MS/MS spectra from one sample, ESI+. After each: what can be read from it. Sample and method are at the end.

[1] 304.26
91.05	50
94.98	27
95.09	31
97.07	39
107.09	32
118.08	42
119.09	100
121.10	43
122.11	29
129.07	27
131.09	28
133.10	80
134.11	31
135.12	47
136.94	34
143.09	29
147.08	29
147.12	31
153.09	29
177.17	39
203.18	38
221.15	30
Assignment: Ion formula probably C20H34NO+. This scan alone may not settle the call. Retention time: 7.7 min.

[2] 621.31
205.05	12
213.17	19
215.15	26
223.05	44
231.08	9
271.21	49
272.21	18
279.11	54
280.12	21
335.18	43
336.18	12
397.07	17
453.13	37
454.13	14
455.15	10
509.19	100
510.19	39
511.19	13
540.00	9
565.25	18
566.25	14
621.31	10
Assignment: Ion formula probably C33H51O7P2+. Retention time: 9.1 min.

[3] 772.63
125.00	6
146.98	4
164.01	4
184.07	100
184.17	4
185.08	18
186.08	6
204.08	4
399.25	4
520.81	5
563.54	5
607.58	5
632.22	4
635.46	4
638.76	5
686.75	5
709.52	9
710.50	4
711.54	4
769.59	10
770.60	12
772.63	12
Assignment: Likely the lipid PC O-36:2 (C44H86NO7P, [M+H]+). (p = 0.75). Retention time: 7.4 min.

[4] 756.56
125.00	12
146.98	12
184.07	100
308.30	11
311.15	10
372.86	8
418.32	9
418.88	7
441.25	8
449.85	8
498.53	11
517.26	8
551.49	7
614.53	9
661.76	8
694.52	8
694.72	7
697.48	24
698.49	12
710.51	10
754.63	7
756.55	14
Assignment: Likely formula C42H78NO8P ([M+H]+, ion C42H79NO8P+). (p = 0.75). Retention time: 7.4 min.

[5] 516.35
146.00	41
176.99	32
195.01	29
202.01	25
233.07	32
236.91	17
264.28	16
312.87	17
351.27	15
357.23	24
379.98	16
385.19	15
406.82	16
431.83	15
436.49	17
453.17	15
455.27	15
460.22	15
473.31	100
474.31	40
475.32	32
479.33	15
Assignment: Ion formula probably C25H52NNaO6P+. This ion alone may not settle the call. Retention time: 7.6 min.

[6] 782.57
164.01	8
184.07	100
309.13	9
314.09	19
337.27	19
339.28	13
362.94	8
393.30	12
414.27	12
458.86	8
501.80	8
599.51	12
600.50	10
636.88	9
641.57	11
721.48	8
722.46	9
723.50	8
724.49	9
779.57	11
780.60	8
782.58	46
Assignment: Likely the lipid PC 36:4 (C44H80NO8P, [M+H]+). (p = 0.75). Retention time: 9.0 min.

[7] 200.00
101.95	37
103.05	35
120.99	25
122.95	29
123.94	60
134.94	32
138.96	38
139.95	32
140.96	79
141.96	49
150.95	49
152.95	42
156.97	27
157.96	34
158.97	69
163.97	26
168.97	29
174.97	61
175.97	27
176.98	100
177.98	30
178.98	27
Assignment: Likely inorganic or metal-containing ion. (p = 0.65). Retention time: 7.4 min.

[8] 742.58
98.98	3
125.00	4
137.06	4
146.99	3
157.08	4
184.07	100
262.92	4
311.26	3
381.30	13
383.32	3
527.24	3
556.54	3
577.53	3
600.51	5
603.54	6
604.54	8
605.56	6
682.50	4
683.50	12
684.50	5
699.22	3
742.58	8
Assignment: Ion formula probably C42H81NO7P+. (p = 0.58). Retention time: 8.2 min.

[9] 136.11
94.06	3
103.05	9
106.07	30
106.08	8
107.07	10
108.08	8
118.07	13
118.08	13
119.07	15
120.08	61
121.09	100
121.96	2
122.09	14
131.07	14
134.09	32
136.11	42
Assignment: Ion formula C9H14N+; adduct and structure open. Likely class: Pyridines and derivatives. This scan alone may not settle the call. (p = 0.98). Retention time: 9.1 min.

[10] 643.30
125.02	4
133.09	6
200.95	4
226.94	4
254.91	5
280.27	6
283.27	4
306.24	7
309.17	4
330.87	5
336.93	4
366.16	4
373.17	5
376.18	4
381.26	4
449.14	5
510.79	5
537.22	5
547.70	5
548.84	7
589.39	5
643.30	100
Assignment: Ion formula probably C33H50NaO7P2+. This ion alone may not settle the call. Retention time: 9.1 min.

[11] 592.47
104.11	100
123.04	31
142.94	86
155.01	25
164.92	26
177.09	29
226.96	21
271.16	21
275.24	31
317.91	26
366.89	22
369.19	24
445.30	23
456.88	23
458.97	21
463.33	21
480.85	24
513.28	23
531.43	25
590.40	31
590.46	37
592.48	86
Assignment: Ion formula probably C32H67NO6P+. This scan alone may not settle the call. Retention time: 9.2 min.

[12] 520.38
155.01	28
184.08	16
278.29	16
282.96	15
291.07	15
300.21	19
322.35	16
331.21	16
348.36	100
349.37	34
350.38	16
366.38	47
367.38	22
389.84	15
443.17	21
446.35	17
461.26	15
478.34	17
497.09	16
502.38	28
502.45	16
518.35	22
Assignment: Ion formula C27H55NO6P+; adduct and structure open. This scan alone may not settle the call. Retention time: 7.7 min.

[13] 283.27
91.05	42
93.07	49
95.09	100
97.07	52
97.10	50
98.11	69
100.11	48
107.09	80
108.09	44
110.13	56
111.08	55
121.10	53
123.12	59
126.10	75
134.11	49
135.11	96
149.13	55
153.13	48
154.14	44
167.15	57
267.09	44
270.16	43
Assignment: Ion formula probably C18H35O2+. Retention time: 8.3 min.

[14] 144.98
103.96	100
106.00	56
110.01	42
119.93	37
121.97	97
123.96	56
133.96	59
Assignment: Likely inorganic or metal-containing ion. This scan alone may not settle the call. (p = 0.51). Retention time: 8.0 min.

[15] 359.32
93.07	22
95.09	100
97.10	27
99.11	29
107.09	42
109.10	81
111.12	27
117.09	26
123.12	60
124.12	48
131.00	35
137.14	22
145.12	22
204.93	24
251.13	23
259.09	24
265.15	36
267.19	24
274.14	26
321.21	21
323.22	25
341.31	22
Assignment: Ion formula probably C21H43O4+. Retention time: 8.3 min.

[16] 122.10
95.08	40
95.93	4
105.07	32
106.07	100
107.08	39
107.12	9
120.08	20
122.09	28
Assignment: Likely formula C8H11N ([M+H]+, ion C8H12N+). Retention time: 9.1 min.

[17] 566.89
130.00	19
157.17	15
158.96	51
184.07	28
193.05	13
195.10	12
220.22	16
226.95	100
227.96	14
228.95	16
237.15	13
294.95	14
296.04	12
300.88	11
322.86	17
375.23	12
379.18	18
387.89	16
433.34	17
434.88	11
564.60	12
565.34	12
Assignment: Likely salt cluster ion: C8O8F12Na5+. This scan alone may not settle the call. (p = 0.82). Retention time: 9.3 min.

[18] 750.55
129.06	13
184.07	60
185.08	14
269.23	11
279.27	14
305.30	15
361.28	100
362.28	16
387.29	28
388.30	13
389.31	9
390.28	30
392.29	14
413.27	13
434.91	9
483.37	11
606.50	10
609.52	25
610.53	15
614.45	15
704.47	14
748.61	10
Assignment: Ion formula probably C43H77NO7P+. Retention time: 9.2 min.

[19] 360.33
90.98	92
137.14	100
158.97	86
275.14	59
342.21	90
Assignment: Ion formula C22H43NNaO+; adduct and structure open. This ion alone may not settle the call. Retention time: 9.1 min.

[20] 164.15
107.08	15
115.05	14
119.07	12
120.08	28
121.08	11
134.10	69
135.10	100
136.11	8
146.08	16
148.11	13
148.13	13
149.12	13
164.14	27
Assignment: Likely formula C11H17N ([M+H]+, ion C11H18N+). Retention time: 8.7 min.

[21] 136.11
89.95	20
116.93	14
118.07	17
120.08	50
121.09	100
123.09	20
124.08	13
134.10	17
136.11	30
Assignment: Ion formula C9H14N+; adduct and structure open. This scan alone may not settle the call. Retention time: 7.9 min.

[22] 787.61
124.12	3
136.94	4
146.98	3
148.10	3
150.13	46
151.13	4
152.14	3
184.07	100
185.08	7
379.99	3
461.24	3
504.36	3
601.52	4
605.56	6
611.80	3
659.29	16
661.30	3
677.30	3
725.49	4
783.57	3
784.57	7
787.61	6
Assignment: Ion formula probably C44H85NO8P+. What was isolated is the M+1 isotope of that ion. (p = 0.59). Retention time: 8.0 min.

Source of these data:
Organism or sample type: Homo sapiens
Mass spectrometer: maXis
Study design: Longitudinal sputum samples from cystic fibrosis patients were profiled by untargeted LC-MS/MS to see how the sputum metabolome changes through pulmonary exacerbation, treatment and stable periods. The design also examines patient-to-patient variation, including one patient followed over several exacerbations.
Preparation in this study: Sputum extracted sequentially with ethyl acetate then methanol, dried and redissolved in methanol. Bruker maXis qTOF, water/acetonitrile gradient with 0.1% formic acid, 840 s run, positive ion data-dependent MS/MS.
Extract: ethyl acetate then methanol
Material: sputum
Clinical group: cystic fibrosis
Method: Bruker maXis qTOF, positive mode, LC-MS/MS
Study: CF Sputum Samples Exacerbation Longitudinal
Tags: cystic fibrosis, sputum
